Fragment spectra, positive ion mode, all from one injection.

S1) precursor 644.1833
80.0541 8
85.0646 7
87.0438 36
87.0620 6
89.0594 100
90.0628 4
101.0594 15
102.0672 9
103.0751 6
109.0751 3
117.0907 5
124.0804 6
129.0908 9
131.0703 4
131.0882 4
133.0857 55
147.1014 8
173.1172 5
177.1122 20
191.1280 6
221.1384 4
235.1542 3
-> Formula candidates: C27H34NO17+ 0.84. If right, neutral C27H30O17, [M+NH4]+. Under C27H34NO17+: assigned ions: 221.1384 C10H21O5+, 191.1280 C9H19O4+, 177.1122 C8H17O4+, 173.1172 C9H17O3+, 147.1014 C7H15O3+, 129.0908 C7H13O2+, 117.0907 C6H13O2+, 103.0751 C5H11O2+, 101.0594 C5H9O2+, 89.0594 C4H9O2+, 87.0438 C4H7O2+, 85.0646 C5H9O+. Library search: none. Observed at 539 s.

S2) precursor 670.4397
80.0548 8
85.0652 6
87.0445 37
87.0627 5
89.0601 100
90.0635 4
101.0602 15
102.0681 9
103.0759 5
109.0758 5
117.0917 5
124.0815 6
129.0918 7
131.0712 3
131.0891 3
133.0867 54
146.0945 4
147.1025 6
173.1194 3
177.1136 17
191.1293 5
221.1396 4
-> By mass alone: 103.0759 C5H11O2+, 101.0602 C5H9O2+, 89.0601 C4H9O2+, 87.0445 C4H7O2+, 85.0652 C5H9O+. Often a marker: 89.0601 (polyethylene glycol unit); isomers are possible. Formula: undetermined. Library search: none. Observed at 529 s.

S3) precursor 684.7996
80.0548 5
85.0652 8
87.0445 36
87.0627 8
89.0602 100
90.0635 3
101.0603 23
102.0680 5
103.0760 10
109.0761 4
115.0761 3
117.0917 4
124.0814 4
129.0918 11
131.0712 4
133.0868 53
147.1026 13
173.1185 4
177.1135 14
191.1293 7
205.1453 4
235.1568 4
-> By mass alone: 103.0760 C5H11O2+, 101.0603 C5H9O2+, 89.0602 C4H9O2+, 87.0445 C4H7O2+, 85.0652 C5H9O+. Often a marker: 89.0602 (polyethylene glycol unit); isomers are possible. Formula: undetermined. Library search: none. Observed at 577 s.

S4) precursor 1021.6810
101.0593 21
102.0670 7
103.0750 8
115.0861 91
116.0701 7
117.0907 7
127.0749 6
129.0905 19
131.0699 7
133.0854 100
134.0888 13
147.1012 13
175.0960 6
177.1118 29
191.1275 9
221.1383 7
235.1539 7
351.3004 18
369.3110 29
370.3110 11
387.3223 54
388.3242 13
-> By mass alone: 116.0701 C5H10NO2+, 115.0861 C5H11N2O+. Formula: undetermined. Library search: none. Observed at 536 s.

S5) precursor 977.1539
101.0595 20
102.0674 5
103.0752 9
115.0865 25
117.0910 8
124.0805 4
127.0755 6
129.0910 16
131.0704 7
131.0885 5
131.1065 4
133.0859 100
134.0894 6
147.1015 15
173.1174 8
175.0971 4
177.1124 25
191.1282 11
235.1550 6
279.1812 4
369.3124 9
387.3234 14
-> By mass alone: 173.1174 C9H17O3+, 147.1015 C7H15O3+, 131.0704 C6H11O3+, 129.0910 C7H13O2+, 127.0755 C7H11O2+, 117.0910 C6H13O2+, 115.0865 C5H11N2O+, 103.0752 C5H11O2+, 101.0595 C5H9O2+. Formula: undetermined. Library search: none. Observed at 538 s.

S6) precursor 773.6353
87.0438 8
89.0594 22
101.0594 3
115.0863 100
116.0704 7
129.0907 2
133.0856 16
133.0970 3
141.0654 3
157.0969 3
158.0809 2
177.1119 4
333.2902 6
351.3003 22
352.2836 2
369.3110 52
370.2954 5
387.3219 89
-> Possibly a dimer of the ion at 387.3219. By mass alone: 116.0704 C5H10NO2+, 115.0863 C5H11N2O+, 89.0594 C4H9O2+, 87.0438 C4H7O2+. Often a marker: 89.0594 (polyethylene glycol unit); isomers are possible. Formula: undetermined. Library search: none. Observed at 537 s.

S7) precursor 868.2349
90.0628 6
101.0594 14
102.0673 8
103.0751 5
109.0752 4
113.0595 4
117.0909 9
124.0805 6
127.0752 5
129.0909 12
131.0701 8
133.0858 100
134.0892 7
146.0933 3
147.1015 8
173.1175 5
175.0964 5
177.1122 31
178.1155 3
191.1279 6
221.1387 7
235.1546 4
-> By mass alone: 173.1175 C9H17O3+, 147.1015 C7H15O3+, 131.0701 C6H11O3+, 129.0909 C7H13O2+, 117.0909 C6H13O2+. Formula: undetermined. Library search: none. Observed at 512 s.

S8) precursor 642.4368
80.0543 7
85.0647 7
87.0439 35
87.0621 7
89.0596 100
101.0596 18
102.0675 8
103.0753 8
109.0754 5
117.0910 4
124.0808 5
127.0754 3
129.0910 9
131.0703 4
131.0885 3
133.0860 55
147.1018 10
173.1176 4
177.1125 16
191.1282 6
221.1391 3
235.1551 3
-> By mass alone: 147.1018 C7H15O3+, 129.0910 C7H13O2+, 103.0753 C5H11O2+, 101.0596 C5H9O2+, 89.0596 C4H9O2+, 87.0439 C4H7O2+, 85.0647 C5H9O+. Often a marker: 89.0596 (polyethylene glycol unit); isomers are possible. Formula: undetermined. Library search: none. Observed at 540 s.

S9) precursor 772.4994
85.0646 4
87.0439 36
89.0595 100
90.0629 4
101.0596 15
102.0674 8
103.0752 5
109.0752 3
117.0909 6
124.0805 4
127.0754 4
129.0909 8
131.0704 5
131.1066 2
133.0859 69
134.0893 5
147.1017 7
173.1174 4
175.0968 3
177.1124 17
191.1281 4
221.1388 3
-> By mass alone: 147.1017 C7H15O3+, 129.0909 C7H13O2+, 117.0909 C6H13O2+, 103.0752 C5H11O2+, 101.0596 C5H9O2+, 89.0595 C4H9O2+, 87.0439 C4H7O2+. Often a marker: 89.0595 (polyethylene glycol unit); isomers are possible. Formula: undetermined. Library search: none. Observed at 532 s.

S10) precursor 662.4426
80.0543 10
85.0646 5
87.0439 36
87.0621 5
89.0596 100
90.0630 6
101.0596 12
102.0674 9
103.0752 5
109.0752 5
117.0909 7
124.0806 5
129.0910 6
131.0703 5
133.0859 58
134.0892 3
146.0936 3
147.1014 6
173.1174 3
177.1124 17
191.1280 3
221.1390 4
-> By mass alone: 147.1014 C7H15O3+, 131.0703 C6H11O3+, 129.0910 C7H13O2+, 117.0909 C6H13O2+, 101.0596 C5H9O2+, 89.0596 C4H9O2+, 87.0439 C4H7O2+, 85.0646 C5H9O+. Often a marker: 89.0596 (polyethylene glycol unit); isomers are possible. Formula: undetermined. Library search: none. Observed at 522 s.

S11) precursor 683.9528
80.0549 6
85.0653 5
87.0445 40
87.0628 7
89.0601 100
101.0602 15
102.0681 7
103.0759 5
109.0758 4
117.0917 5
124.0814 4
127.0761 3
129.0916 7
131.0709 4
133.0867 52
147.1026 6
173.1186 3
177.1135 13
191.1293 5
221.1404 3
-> By mass alone: 129.0916 C7H13O2+, 117.0917 C6H13O2+, 101.0602 C5H9O2+, 89.0601 C4H9O2+, 87.0445 C4H7O2+. Often a marker: 89.0601 (polyethylene glycol unit); isomers are possible. Formula: undetermined. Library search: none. Observed at 535 s.

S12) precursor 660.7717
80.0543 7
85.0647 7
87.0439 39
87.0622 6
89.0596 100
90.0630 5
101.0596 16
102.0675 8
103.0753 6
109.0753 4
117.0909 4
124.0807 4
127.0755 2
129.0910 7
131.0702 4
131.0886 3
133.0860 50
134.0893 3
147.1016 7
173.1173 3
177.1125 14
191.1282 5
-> By mass alone: 147.1016 C7H15O3+, 129.0910 C7H13O2+, 103.0753 C5H11O2+, 101.0596 C5H9O2+, 89.0596 C4H9O2+, 87.0439 C4H7O2+, 85.0647 C5H9O+. Often a marker: 89.0596 (polyethylene glycol unit); isomers are possible. Formula: undetermined. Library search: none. Observed at 538 s.

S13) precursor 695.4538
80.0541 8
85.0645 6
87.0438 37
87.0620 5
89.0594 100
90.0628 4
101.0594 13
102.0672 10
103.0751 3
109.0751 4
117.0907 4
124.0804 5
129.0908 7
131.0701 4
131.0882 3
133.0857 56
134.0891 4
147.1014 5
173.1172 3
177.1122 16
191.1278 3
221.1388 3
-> By mass alone: 147.1014 C7H15O3+, 129.0908 C7H13O2+, 89.0594 C4H9O2+, 87.0438 C4H7O2+. Often a marker: 89.0594 (polyethylene glycol unit); isomers are possible. Formula: undetermined. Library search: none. Observed at 515 s.

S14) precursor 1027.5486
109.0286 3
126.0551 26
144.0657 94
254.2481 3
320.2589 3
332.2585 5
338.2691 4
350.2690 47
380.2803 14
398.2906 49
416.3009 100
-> By mass alone: 144.0657 C6H10NO3+, 126.0551 C6H8NO2+. Formula: undetermined. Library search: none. Observed at 562 s.

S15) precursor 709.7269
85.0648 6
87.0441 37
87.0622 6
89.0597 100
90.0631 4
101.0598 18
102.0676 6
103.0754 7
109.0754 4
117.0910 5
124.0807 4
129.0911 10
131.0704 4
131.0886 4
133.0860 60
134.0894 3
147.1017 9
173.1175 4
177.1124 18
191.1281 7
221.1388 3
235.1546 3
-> By mass alone: 147.1017 C7H15O3+, 129.0911 C7H13O2+, 103.0754 C5H11O2+, 101.0598 C5H9O2+, 89.0597 C4H9O2+, 87.0441 C4H7O2+, 85.0648 C5H9O+. Often a marker: 89.0597 (polyethylene glycol unit); isomers are possible. Formula: undetermined. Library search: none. Observed at 555 s.

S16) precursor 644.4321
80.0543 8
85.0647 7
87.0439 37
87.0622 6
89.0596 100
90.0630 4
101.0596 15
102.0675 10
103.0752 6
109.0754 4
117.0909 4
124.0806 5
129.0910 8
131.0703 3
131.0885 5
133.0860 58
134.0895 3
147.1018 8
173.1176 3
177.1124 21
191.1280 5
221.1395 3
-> By mass alone: 147.1018 C7H15O3+, 129.0910 C7H13O2+, 103.0752 C5H11O2+, 101.0596 C5H9O2+, 89.0596 C4H9O2+, 87.0439 C4H7O2+, 85.0647 C5H9O+. Often a marker: 89.0596 (polyethylene glycol unit); isomers are possible. Formula: undetermined. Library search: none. Observed at 539 s.

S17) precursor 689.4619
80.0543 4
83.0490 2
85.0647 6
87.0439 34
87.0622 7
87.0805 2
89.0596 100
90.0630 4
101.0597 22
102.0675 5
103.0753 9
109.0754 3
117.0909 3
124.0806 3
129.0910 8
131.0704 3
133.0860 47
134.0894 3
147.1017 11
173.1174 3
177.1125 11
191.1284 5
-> By mass alone: 147.1017 C7H15O3+, 129.0910 C7H13O2+, 103.0753 C5H11O2+, 101.0597 C5H9O2+, 89.0596 C4H9O2+, 87.0439 C4H7O2+, 85.0647 C5H9O+. Often a marker: 89.0596 (polyethylene glycol unit); isomers are possible. Formula candidates: C40H65O9+ 0.49; C38H66NaO9+ 0.09. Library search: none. Observed at 565 s.

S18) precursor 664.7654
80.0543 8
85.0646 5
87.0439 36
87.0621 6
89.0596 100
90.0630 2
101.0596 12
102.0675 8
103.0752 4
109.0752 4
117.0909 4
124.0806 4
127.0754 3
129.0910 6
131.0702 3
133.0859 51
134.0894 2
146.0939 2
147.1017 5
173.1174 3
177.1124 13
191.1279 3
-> By mass alone: 129.0910 C7H13O2+, 101.0596 C5H9O2+, 89.0596 C4H9O2+, 87.0439 C4H7O2+. Often a marker: 89.0596 (polyethylene glycol unit); isomers are possible. Formula: undetermined. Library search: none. Observed at 528 s.

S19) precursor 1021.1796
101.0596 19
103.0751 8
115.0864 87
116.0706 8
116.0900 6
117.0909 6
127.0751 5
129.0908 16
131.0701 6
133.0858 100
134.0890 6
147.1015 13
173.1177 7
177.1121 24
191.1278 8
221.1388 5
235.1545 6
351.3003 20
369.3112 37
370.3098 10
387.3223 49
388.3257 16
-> By mass alone: 173.1177 C9H17O3+, 147.1015 C7H15O3+, 131.0701 C6H11O3+, 129.0908 C7H13O2+, 117.0909 C6H13O2+, 116.0706 C5H10NO2+, 115.0864 C5H11N2O+, 103.0751 C5H11O2+, 101.0596 C5H9O2+. Formula: undetermined. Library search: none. Observed at 536 s.

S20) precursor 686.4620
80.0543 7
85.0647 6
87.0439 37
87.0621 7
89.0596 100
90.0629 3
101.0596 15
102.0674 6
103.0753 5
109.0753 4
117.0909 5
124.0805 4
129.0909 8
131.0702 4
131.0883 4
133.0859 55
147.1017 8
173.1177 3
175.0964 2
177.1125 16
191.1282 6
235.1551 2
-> By mass alone: 147.1017 C7H15O3+, 129.0909 C7H13O2+, 101.0596 C5H9O2+, 89.0596 C4H9O2+, 87.0439 C4H7O2+, 85.0647 C5H9O+. Often a marker: 89.0596 (polyethylene glycol unit); isomers are possible. Formula candidates: C40H64NO8+ 0.49. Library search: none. Observed at 536 s.

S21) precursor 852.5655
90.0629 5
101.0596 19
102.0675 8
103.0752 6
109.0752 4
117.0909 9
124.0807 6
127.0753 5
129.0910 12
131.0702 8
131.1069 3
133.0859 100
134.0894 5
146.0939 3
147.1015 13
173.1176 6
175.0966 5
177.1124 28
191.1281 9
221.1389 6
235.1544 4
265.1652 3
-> By mass alone: 173.1176 C9H17O3+, 147.1015 C7H15O3+, 131.0702 C6H11O3+, 129.0910 C7H13O2+, 117.0909 C6H13O2+, 103.0752 C5H11O2+, 101.0596 C5H9O2+. Formula: undetermined. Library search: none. Observed at 523 s.

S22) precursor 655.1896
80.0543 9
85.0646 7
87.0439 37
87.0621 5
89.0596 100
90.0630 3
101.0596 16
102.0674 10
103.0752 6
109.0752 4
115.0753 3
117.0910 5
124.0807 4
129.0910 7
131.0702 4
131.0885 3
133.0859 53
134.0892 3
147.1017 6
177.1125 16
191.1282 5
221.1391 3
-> Formula candidates: C29H35O17+ 0.54. If right, neutral C29H34O17, [M+H]+. Under C29H35O17+: fragments: 191.1282 C9H19O4+, 177.1125 C8H17O4+, 147.1017 C7H15O3+, 129.0910 C7H13O2+, 117.0910 C6H13O2+, 103.0752 C5H11O2+, 101.0596 C5H9O2+, 89.0596 C4H9O2+, 87.0439 C4H7O2+, 85.0646 C5H9O+. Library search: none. Observed at 539 s.

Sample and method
Organism or sample type: Burkholderia
Instrument: Orbitrap ID-X
Study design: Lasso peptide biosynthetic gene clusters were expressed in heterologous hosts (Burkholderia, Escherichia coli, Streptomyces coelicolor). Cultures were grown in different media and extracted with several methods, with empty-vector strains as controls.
Sample: method: Orbitrap ID-X LC-MS/MS; medium: M20; extract: XAD resin
Data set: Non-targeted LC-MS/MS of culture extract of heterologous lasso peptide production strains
